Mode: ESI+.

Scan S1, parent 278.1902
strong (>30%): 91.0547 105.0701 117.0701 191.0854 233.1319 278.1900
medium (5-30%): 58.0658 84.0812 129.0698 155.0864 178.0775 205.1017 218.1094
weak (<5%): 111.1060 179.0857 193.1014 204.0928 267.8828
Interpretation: Ion formula C20H24N+; adduct and structure open. Class: Dibenzocycloheptenes. It comes off at 140 s.
Peaks:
- m/z 278.1900 C20H24N+ (precursor)
- m/z 218.1094 C17H14+•
- m/z 205.1017 C16H13+ (C4H11N lost)
- m/z 193.1014 C15H13+ (C5H11N lost)
- m/z 191.0854 C15H11+ (C5H13N lost)
- m/z 179.0857 C14H11+ (C6H13N lost)
- m/z 155.0864 C12H11+ (C8H13N lost)
- m/z 129.0698 C10H9+ (C10H15N lost)
- m/z 117.0701 C9H9+ (C11H15N lost)
- m/z 105.0701 C8H9+ (C12H15N lost)
- m/z 91.0547 C7H7+ (C13H17N lost)
- m/z 84.0812 C5H10N+ (C15H14 lost)
- m/z 58.0658 C3H8N+

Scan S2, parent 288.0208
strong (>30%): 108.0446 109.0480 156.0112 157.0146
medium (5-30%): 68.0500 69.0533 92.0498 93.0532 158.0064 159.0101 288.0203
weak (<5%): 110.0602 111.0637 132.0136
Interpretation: Ion formula C10H11ClN3O3S+; adduct and structure open. It comes off at 145 s.
Peaks:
- m/z 288.0203 C10H11ClN3O3S+ (precursor)
- m/z 159.0101 C4H5N3O2S+•
- m/z 156.0112 C6H6NO2S+ (C4H5ClN2O lost)
- m/z 110.0602 C6H8NO+ (C4H3ClN2O2S lost)
- m/z 108.0446 C6H6NO+ (C4H5ClN2O2S lost)
- m/z 92.0498 C6H6N+ (C4H5ClN2O3S lost)
- m/z 68.0500 C4H6N+

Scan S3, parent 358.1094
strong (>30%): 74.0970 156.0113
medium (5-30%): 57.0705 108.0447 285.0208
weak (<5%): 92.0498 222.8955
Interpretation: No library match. No formula scored well. By mass alone: 108.0447 C6H6NO+, 74.0970 C4H12N+, 57.0705 C4H9+. It comes off at 145 s.

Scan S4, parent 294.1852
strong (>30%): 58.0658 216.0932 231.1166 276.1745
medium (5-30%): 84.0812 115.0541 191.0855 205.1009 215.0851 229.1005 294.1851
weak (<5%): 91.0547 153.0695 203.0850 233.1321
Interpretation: [M+H]+ of C20H23NO, probably E-10-Hydroxyamitriptyline, CN(C)CCC=C1c2ccccc2CC(O)c2ccccc21. Class: Dibenzocycloheptenes. It comes off at 149 s.
Peaks:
- m/z 294.1851 C20H24NO+ (precursor)
- m/z 276.1745 C20H22N+ (H2O lost)
- m/z 231.1166 C18H15+ (C2H9NO lost)
- m/z 216.0932 C17H12+•
- m/z 205.1009 C16H13+ (C4H11NO lost)
- m/z 191.0855 C15H11+ (C5H13NO lost)
- m/z 153.0695 C12H9+ (C8H15NO lost)
- m/z 115.0541 C9H7+ (C11H17NO lost)
- m/z 84.0812 C5H10N+
- m/z 58.0658 C3H8N+ dimethyliminium
Candidates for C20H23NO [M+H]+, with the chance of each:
- E-10-Hydroxyamitriptyline, CN(C)CCC=C1c2ccccc2CC(O)c2ccccc21: 72%
- CN(C)CCCC1(O)c2ccccc2C=Cc2ccccc21: 5%
- not listed: 23%

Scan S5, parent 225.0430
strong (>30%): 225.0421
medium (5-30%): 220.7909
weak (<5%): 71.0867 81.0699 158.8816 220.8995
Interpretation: Reads as inorganic or metal-containing ion. It comes off at 156 s.

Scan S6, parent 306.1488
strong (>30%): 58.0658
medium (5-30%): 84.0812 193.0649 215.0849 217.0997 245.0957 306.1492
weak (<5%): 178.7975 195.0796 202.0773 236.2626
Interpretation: Best ion formula, uncertain: C20H20NO2+. It comes off at 156 s.
Peaks:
- m/z 306.1492 C20H20NO2+ (precursor)
- m/z 245.0957 C18H13O+ (C2H7NO lost)
- m/z 193.0649 C14H9O+ (C6H11NO lost)
- m/z 84.0812 C5H10N+
- m/z 58.0658 C3H8N+

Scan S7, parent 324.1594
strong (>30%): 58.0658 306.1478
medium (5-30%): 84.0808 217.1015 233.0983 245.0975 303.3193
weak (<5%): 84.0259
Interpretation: Likely formula C20H21NO3 ([M+H]+, ion C20H22NO3+). It comes off at 156 s.
Peaks:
- m/z 245.0975 C18H13O+ (C2H9NO2 lost)
- m/z 217.1015 C17H13+ (C3H9NO3 lost)
- m/z 84.0808 C5H10N+
- m/z 58.0658 C3H8N+

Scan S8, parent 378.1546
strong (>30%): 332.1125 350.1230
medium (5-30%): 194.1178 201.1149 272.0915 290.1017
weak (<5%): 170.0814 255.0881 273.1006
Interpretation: Best ion formula, uncertain: C19H24NO7+. It comes off at 171 s.

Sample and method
MS platform: Q Exactive HF
Study design: Pulldown of small molecules binding E. coli CutA from cell extracts of Synechococcus elongatus delta cutA or E. coli wild type. Extracts were incubated with CutA or without protein (control), then extracted with ethyl acetate and analysed by LC-MS.
Sample metadata: run type: pooled QC
Dataset: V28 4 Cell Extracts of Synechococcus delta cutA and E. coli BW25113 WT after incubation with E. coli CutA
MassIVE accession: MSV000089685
